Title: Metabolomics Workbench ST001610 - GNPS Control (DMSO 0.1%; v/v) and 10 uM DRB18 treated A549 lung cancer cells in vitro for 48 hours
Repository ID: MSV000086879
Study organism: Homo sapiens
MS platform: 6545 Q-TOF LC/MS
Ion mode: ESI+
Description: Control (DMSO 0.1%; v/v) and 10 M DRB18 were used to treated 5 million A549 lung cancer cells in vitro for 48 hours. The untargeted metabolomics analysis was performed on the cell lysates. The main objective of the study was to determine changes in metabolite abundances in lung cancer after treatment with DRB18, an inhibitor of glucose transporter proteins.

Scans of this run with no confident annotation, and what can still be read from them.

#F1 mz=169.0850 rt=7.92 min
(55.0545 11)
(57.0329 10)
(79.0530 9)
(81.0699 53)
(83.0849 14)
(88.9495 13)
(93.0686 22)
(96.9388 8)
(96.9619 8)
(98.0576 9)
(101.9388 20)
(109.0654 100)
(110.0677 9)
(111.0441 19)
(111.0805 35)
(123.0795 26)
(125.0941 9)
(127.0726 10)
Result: Mass differences fit C2H2O to 127.0726, CH2O2 to 123.0795, C3H2O3 to 83.0849. By mass alone: 109.0654 C7H9O+, 83.0849 C6H11+, 81.0699 C6H9+, 57.0329 C3H5O+, 55.0545 C4H7+.

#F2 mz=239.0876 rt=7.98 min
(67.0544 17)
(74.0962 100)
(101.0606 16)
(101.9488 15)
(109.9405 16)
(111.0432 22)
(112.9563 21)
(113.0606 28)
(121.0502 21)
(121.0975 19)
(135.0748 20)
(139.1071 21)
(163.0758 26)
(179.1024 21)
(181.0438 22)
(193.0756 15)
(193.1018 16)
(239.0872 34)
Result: By mass alone: 113.0606 C6H9O2+, 101.0606 C5H9O2+, 67.0544 C5H7+. Ranked ion formulas (unconfirmed): C7H15N2O7+ (score 0.16, explains 49%).

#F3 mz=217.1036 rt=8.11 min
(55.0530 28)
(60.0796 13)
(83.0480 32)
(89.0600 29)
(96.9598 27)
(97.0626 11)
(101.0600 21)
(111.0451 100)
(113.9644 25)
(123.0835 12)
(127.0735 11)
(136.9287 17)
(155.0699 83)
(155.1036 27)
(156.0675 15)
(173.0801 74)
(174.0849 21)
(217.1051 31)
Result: By mass alone: 89.0600 C4H9O2+. Often a marker: 89.0600 (polyethylene glycol unit); isomers are possible.

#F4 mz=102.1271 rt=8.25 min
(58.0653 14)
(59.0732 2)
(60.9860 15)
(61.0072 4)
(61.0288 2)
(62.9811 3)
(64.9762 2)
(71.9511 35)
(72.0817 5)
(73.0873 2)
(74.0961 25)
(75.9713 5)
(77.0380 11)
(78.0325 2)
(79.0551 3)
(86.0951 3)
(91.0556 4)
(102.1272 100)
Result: Ion C6H16N+, likely [M+H]+ of C6H15N; structure open.

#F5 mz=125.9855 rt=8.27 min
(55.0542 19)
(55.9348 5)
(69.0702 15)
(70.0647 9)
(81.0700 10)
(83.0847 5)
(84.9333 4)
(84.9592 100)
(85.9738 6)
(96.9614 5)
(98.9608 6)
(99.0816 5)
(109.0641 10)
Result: Not annotated.

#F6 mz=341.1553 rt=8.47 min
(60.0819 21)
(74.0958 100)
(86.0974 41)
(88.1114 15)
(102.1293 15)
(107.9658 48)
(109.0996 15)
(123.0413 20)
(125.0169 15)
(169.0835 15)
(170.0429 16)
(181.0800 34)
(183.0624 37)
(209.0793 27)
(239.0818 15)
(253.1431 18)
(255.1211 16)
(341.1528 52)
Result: By mass alone: 88.1114 C5H14N+, 86.0974 C5H12N+, 74.0958 C4H12N+. Often a marker: 86.0974 (leucine or isoleucine immonium); isomers are possible.

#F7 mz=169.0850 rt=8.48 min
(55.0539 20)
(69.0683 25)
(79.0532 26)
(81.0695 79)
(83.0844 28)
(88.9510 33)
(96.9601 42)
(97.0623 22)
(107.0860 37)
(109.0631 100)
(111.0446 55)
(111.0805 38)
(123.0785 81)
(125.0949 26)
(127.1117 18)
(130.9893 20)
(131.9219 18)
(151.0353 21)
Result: Mass differences fit CO2 to 125.0949, CH2O2 to 123.0785, C2H4O2 to 109.0631, C3H2O3 to 83.0844. By mass alone: 111.0446 C6H7O2+, 107.0860 C8H11+, 83.0844 C6H11+, 81.0695 C6H9+, 55.0539 C4H7+.

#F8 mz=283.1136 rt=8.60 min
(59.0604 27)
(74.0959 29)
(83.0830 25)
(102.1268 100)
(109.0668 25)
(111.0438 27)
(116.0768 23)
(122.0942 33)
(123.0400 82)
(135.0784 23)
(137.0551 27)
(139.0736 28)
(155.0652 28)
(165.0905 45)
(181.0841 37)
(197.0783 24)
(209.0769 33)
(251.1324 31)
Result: Mass differences fit C6H10O4 to 137.0551. By mass alone: 74.0959 C4H12N+, 59.0604 C2H7N2+.

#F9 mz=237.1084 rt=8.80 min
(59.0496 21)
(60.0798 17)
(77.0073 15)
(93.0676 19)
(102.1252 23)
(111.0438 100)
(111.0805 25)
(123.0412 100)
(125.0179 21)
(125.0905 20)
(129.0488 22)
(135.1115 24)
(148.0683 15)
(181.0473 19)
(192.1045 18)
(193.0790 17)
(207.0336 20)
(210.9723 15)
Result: By mass alone: 60.0798 C3H10N+, 59.0496 C3H7O+.

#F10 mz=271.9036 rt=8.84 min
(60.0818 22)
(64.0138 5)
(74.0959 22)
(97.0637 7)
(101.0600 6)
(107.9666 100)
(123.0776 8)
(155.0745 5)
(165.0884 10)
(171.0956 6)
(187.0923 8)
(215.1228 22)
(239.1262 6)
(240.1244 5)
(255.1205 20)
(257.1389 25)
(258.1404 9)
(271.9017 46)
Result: Unknown.

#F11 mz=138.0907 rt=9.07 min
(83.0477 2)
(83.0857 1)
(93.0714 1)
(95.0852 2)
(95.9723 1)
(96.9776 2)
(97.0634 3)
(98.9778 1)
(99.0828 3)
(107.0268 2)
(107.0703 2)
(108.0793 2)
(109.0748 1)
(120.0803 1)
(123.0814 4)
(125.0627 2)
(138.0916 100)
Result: Mass differences fit H2O to 120.0803, CH2O to 108.0793, HNCO to 95.0852. By mass alone: 120.0803 C8H10N+, 107.0703 C4H11O3+, 95.0852 C7H11+, 83.0857 C6H11+. Often a marker: 120.0803 (phenylalanine immonium); isomers are possible.

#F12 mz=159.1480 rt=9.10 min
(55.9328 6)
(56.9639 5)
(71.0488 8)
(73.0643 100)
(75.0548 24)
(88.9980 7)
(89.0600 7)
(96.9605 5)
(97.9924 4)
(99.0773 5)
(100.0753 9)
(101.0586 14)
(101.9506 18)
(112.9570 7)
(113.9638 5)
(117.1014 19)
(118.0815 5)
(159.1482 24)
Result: Mass differences fit C3H6 to 117.1014. By mass alone: 117.1014 C5H13N2O+, 75.0548 C2H7N2O+.

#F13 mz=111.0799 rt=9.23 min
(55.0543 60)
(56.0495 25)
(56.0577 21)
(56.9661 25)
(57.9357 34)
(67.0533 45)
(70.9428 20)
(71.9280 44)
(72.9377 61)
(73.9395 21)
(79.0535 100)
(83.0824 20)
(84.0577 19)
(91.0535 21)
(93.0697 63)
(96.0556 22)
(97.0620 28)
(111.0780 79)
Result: Mass differences fit H2O to 93.0697, CH4O to 79.0535. By mass alone: 93.0697 C7H9+, 79.0535 C6H7+, 56.0495 C3H6N+, 55.0543 C4H7+.

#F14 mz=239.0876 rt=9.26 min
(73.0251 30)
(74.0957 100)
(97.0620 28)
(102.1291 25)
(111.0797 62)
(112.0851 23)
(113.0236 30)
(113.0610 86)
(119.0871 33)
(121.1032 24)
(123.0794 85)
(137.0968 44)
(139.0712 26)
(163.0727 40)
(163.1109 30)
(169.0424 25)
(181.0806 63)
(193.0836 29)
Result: By mass alone: 137.0968 C9H13O+, 113.0236 C5H5O3+.

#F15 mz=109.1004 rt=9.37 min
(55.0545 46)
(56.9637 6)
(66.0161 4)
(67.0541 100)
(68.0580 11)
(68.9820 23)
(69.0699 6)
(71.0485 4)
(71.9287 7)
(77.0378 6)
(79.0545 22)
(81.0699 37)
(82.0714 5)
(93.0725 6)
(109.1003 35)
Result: Mass differences fit C2H4 to 81.0699, C3H6 to 67.0541. By mass alone: 81.0699 C6H9+, 79.0545 C6H7+, 69.0699 C5H9+, 67.0541 C5H7+, 55.0545 C4H7+.
